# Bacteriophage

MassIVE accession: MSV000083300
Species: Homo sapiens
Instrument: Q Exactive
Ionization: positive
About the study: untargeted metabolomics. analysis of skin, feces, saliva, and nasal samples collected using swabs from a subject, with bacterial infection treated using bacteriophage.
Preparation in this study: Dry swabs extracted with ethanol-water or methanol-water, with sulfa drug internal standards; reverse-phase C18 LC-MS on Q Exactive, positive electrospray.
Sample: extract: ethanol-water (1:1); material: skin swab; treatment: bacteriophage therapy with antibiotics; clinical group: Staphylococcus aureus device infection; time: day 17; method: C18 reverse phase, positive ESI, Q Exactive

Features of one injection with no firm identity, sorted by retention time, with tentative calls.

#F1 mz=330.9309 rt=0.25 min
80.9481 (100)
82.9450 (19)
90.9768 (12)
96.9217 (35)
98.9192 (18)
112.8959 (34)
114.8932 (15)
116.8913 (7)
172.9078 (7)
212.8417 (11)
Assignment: Likely inorganic or metal-containing ion. (p = 0.80)

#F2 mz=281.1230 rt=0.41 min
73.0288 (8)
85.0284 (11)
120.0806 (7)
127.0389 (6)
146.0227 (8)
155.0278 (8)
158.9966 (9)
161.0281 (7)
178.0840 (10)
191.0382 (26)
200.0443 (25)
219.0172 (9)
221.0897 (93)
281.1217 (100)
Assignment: Fragments with one fitting formula: 120.0806 C8H10N+, 85.0284 C4H5O2+, 73.0288 C3H5O2+. No formula scored well. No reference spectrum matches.

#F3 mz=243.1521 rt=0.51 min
85.0649 (9) [C5H9O+]
103.0324 (49) [C3H7N2S+]
116.0527 (17) [C5H10NS+]
123.1167 (9) [C9H15+]
143.0637 (100) [C6H11N2S+]
165.0910 (6)
187.0899 (5) [C8H15N2OS+ (C4H8 lost)]
198.1124 (10)
243.1521 (43) [precursor]
Assignment: Tentative composition C12H23N2OS+. (p = 0.78).
Candidates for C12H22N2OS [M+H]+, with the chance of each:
  CC1(C)CC(O)CC(C)(C)N1C1=NCCS1 (in silico) 0.11
  none of these 0.89

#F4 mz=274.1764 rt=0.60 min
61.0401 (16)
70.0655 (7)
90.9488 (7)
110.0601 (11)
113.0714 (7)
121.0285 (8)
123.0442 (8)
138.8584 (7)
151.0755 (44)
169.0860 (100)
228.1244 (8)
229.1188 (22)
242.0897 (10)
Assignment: Precursor loses C2H7N to 229.1188. Fragments with one fitting formula: 169.0860 C9H13O3+, 151.0755 C9H11O2+, 123.0442 C7H7O2+, 113.0714 C5H9N2O+, 110.0601 C6H8NO+, 70.0655 C4H8N+. Candidate ion formulas, none certain: C12H24N3O4+ (78% of fragment height). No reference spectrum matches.

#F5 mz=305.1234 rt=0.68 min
60.0561 (19)
76.0733 (4)
85.0649 (4) [C5H9O+]
142.1311 (4)
191.0591 (5)
203.0328 (5)
218.0793 (6) [C10H10N4O2+•]
237.9126 (4)
251.1413 (5)
259.1158 (9)
287.1143 (22) [C14H15N4O3+ (H2O lost)]
305.1231 (100) [precursor]
Assignment: Tentative composition C14H17N4O4+. A better scan would help confirm this. (p = 0.57)

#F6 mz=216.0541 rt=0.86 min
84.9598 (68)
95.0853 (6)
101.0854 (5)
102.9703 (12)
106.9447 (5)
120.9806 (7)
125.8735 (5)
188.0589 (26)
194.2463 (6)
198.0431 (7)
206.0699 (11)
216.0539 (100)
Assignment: Probably not a sample metabolite as such: calcium adduct ion, CaC7H14NO4+. (p = 0.74)

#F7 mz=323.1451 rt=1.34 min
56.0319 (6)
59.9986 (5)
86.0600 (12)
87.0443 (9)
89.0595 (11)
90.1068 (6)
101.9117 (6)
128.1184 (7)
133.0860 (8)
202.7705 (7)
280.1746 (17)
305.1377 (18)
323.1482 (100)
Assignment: Tentative composition C15H24NaO6+. This ion alone may not settle the call.

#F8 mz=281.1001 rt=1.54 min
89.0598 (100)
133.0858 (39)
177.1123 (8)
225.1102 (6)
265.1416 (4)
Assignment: Fragments with one fitting formula: 133.0858 C6H13O3+, 89.0598 C4H9O2+. No formula scored well. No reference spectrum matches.

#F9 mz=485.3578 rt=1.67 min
102.0913 (100) [C5H12NO+]
108.0723 (6)
184.1695 (8) [C11H22NO+]
203.8950 (5)
302.1953 (13) [C15H28NO5+]
485.3569 (39) [precursor]
Assignment: Likely CC1(C)CC(OC(=O)CCC(=O)OC2CC(C)(C)N(CCO)C(C)(C)C2)CC(C)(C)N1CCO (C26H48N2O6, [M+H]+). (p = 0.71).
Candidates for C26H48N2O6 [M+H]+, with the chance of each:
  CC1(C)CC(OC(=O)CCC(=O)OC2CC(C)(C)N(CCO)C(C)(C)C2)CC(C)(C)N1CCO 0.71
  CCON1C(C)(C)CC(OC(=O)CCC(=O)OC2CC(C)(C)N(OCC)C(C)(C)C2)CC1(C)C 0.04
  none of these 0.25

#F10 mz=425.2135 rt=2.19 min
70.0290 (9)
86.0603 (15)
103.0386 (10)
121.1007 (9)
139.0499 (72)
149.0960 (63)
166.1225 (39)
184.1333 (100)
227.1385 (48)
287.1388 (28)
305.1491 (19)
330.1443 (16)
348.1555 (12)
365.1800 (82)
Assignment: Fragments with one fitting formula: 166.1225 C10H16NO+, 149.0960 C10H13O+, 139.0499 C6H7N2O2+, 121.1007 C9H13+, 103.0386 C4H7O3+, 86.0603 C4H8NO+, 70.0290 C3H4NO+. No formula scored well. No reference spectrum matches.

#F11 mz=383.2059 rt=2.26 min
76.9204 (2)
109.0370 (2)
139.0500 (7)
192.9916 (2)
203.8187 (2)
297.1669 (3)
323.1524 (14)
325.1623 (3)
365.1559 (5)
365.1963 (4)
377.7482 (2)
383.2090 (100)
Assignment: Precursor loses H2O to 365.1963. Fragments with one fitting formula: 139.0500 C6H7N2O2+. No formula scored well. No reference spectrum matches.

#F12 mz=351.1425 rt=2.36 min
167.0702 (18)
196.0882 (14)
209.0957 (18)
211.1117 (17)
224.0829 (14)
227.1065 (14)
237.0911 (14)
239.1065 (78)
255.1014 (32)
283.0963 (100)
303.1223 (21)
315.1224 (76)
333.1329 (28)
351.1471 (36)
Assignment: Precursor loses H2O to 333.1329, 2 H2O to 315.1224. Candidate ion formulas, none certain: C18H23O7+ (96% of fragment height). The first would be C18H22O7 as [M+H]+. If C18H23O7+: main product ions: 333.1329 C18H21O6+, 315.1224 C18H19O5+, 303.1223 C17H19O5+, 283.0963 C17H15O4+, 255.1014 C16H15O3+, 239.1065 C16H15O2+, 237.0911 C16H13O2+, 227.1065 C15H15O2+, 211.1117 C15H15O+, 209.0957 C15H13O+, 167.0702 C9H11O3+. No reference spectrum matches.

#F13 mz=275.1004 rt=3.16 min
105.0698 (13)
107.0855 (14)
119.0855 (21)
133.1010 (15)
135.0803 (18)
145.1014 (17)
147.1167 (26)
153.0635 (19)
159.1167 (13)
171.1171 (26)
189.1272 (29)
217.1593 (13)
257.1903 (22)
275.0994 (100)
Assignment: Fragments with one fitting formula: 135.0803 C9H11O+, 119.0855 C9H11+, 107.0855 C8H11+, 105.0698 C8H9+. No formula scored well. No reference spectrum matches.

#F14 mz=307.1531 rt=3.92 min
99.0440 (6) [C5H7O2+]
105.0335 (32) [C7H5O+]
141.0909 (9) [C8H13O2+]
149.0598 (100) [C9H9O2+]
193.0855 (4) [C11H13O3+]
289.1795 (8)
307.1514 (17) [precursor]
Assignment: Tentative composition C17H23O5+. Possibly formed in the source. (p = 0.87)

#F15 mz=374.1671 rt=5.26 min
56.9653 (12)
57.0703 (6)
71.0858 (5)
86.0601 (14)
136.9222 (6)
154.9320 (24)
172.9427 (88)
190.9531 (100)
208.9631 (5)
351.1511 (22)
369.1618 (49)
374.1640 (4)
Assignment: Fragments with one fitting formula: 86.0601 C4H8NO+, 57.0703 C4H9+. No formula scored well. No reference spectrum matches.
